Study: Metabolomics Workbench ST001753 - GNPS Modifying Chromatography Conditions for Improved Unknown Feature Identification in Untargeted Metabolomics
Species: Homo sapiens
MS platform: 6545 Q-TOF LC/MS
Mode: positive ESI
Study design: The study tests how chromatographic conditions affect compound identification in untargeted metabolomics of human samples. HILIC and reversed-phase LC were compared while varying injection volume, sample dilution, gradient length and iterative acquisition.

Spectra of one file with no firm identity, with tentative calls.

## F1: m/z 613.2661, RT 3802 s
strong (>30%): 581.2376 [C33H33N4O6+ (loss of CH4O)] 582.2472 [C33H34N4O6+•]
medium (5-30%): 104.1060 [C5H14NO+] 238.1104 255.1184 [C8H19N2O7+] 295.1490 [C11H23N2O7+] 327.1333 [C18H19N2O4+] 508.2067 [C27H30N3O7+] 563.2186
weak (<5%): 226.1057 305.1684 312.0276 325.2471 329.1541 357.2760 392.1188 436.2451 446.1535 462.0956 467.1438 509.2185 515.6809 520.2187 522.2203 540.2258 561.3271 577.1956 583.2509
Call: Best ion formula, uncertain: C34H37N4O7+. (p = 0.80)

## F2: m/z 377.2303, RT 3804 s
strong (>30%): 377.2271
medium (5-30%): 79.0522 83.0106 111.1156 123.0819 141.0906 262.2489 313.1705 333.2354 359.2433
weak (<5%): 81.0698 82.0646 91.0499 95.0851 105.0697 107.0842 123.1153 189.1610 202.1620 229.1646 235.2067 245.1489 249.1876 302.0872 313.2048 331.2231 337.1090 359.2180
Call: Low-mass fragments fit 141.0906 C8H13O2+, 105.0697 C8H9+, 95.0851 C7H11+, 82.0646 C5H8N+, 81.0698 C6H9+.

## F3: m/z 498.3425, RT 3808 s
strong (>30%): 427.2824 [C27H39O4+ (loss of H9NO3)] 445.2930 [C27H41O5+ (loss of 2 H2O + NH3)]
medium (5-30%): 58.9952 102.0663 135.0760 253.1941 [C19H25+] 322.2418 322.2641 383.2886 428.2846
weak (<5%): 90.0925 91.0940 104.1024 145.1015 161.1308 173.1309 199.1462 213.1625 227.1791 [C17H23+] 231.1741 [C16H23O+] 241.1917 254.1988 285.2534 319.1834 357.2100 417.2095 467.2583 498.3381 [precursor]
Call: C27H48NO7+; most likely C27H44O7 as [M+NH4]+. No structure assigned. (p = 0.87)

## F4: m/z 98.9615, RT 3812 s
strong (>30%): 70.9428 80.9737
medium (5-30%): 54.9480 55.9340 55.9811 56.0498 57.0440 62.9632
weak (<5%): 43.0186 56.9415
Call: Likely inorganic or metal-containing ion. (p = 0.80)

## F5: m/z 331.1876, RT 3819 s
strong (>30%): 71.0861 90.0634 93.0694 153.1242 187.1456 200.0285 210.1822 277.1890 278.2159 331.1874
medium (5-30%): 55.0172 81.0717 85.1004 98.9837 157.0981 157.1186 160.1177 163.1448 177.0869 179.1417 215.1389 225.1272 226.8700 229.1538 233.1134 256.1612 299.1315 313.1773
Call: Neutral losses: H2O to 313.1773. Low-mass fragments fit 93.0694 C7H9+.

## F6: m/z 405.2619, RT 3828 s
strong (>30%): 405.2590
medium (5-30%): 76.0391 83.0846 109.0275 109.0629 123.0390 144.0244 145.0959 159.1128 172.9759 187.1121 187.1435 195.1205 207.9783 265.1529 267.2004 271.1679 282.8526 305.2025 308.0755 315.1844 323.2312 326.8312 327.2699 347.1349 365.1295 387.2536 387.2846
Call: Low-mass fragments fit 159.1128 C7H15N2O2+, 76.0391 C2H6NO2+.

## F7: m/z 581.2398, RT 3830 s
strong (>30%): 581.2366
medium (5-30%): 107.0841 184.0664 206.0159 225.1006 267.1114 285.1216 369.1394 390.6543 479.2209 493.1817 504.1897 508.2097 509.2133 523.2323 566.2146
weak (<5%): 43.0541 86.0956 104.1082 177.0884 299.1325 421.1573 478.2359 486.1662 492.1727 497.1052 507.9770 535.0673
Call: Best ion formula, uncertain: C33H33N4O6+.

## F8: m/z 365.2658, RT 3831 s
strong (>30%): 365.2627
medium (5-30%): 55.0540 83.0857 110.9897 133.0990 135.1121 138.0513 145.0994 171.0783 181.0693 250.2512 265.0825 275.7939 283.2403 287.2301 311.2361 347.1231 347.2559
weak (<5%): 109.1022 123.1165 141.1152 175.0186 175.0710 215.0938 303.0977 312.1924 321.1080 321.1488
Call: Neutral losses: H2O to 347.2559. Low-mass fragments fit 123.1165 C9H15+, 83.0857 C6H11+, 55.0540 C4H7+.

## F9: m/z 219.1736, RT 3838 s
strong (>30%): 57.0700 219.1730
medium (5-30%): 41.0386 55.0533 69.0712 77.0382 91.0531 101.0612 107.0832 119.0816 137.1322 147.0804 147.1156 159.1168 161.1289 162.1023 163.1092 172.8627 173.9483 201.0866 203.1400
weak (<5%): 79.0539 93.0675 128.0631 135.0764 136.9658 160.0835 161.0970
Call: Best ion formula, uncertain: C15H23O+. This spectrum alone may not be enough to confirm it.

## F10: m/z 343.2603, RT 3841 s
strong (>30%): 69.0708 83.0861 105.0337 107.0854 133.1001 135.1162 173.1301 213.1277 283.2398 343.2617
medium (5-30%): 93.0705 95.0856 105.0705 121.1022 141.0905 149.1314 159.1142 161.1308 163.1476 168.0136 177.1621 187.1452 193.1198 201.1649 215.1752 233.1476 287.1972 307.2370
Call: Neutral losses: C4H8 to 287.1972, C2H4O2 to 283.2398. Low-mass fragments fit 163.1476 C12H19+, 141.0905 C8H13O2+, 135.1162 C10H15+, 107.0854 C8H11+, 95.0856 C7H11+.

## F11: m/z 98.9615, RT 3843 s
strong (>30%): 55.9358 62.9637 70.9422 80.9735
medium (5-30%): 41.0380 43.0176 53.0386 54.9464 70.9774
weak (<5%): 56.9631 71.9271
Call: Likely inorganic or metal-containing ion. (p = 0.80)

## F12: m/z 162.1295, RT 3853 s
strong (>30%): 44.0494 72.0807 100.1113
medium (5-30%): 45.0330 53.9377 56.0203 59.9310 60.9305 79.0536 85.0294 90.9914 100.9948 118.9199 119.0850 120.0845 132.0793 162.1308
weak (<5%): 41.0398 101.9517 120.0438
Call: Low-mass fragments fit 72.0807 C4H10N+, 44.0494 C2H6N+.

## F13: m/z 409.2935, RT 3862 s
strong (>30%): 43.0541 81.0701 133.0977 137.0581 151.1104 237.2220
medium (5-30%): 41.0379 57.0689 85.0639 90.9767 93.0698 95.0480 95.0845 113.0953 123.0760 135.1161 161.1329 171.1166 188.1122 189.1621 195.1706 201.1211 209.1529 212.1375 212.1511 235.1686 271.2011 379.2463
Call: Low-mass fragments fit 171.1166 C13H15+, 93.0698 C7H9+, 81.0701 C6H9+, 43.0541 C3H7+.

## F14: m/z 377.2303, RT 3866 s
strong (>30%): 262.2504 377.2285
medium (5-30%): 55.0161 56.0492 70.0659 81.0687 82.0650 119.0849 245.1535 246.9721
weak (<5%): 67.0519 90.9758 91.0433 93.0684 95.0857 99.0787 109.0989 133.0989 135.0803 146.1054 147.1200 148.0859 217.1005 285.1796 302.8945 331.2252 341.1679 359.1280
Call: Low-mass fragments fit 119.0849 C9H11+, 82.0650 C5H8N+, 56.0492 C3H6N+.

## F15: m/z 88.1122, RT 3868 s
strong (>30%): 42.0341 43.0548 [C3H7+ (loss of C2H7N)] 44.0504 [C2H6N+ (loss of C3H8)] 46.0658 [C2H8N+ (loss of C3H6)] 55.9350 55.9571
medium (5-30%): 41.0399 46.9865 60.0818 70.9394 71.9268
weak (<5%): 69.9377
Call: C5H14N+; most likely C5H13N as [M+H]+. No structure assigned. Class: Organonitrogen compounds. A better scan would help confirm this. (p = 0.70)

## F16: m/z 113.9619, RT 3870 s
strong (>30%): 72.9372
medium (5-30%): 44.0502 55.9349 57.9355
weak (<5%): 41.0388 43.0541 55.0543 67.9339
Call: Likely inorganic or metal-containing ion. (p = 0.80)

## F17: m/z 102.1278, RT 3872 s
strong (>30%): 44.0498 [C2H6N+ (loss of C4H10)] 46.0287 46.0655 [C2H8N+ (loss of C4H8)] 56.0497 58.0650 [C3H8N+ (loss of C3H8)] 73.9376 102.1263
medium (5-30%): 41.0389 [C3H5+ (loss of C3H11N)] 42.0343 56.9362 57.0703 [C4H9+ (loss of C2H7N)] 67.9340 71.9540 72.0806 [C4H10N+ (loss of C2H6)] 72.9366 74.0969 [C4H12N+ (loss of C2H4)] 83.9299
weak (<5%): 44.9929 56.0747 57.9334 59.9286 76.0299
Call: Tentatively Triethylamine, CCN(CC)CC (C6H15N, [M+H]+). Class: Organonitrogen compounds. (p = 0.59).
Candidates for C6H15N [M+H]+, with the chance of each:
Triethylamine, CCN(CC)CC: 0.59
other: 0.41

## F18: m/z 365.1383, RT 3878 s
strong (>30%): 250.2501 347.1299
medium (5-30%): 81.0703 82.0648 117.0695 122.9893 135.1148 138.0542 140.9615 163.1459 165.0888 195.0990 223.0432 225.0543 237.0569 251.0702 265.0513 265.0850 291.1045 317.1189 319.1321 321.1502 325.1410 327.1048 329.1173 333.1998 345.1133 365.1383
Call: Best ion formula, uncertain: C22H21O5+.

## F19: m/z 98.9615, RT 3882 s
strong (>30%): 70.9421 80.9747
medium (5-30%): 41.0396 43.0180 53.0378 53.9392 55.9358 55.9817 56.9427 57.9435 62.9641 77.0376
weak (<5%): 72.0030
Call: Likely inorganic or metal-containing ion. (p = 0.80)
